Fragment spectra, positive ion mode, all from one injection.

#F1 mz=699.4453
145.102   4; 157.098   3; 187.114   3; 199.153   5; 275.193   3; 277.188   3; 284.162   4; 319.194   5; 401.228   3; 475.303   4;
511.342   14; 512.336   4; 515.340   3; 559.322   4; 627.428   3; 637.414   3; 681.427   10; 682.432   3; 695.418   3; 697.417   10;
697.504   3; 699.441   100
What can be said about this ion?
By mass alone: 145.102 C11H13+. Elutes at 5.7 min.

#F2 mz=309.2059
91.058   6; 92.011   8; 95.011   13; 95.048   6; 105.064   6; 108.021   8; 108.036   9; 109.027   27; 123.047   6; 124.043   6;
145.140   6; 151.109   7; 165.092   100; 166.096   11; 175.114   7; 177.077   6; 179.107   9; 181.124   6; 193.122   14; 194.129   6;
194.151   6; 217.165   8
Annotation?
Tentative composition C18H29O4+. A better scan would help confirm this. (p = 0.83). Elutes at 5.6 min.
Peak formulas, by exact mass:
- 193.122: C12H17O2+
- 179.107: C11H15O2+
- 165.092: C10H13O2+
- 95.048: C6H7O+

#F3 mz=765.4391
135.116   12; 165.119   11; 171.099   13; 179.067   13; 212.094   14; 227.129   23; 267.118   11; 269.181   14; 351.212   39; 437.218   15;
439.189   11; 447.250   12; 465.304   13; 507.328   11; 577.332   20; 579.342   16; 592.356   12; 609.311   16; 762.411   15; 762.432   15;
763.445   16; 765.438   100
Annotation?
Unassigned. Elutes at 5.6 min.

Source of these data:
Source given for the study: Homo sapiens
Instrument: maXis
Preparation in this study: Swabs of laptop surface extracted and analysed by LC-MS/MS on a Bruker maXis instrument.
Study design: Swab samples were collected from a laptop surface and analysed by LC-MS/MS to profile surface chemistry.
Setting: laptop surface
Material: laptop surface swab
Title: laptop v3
Accession: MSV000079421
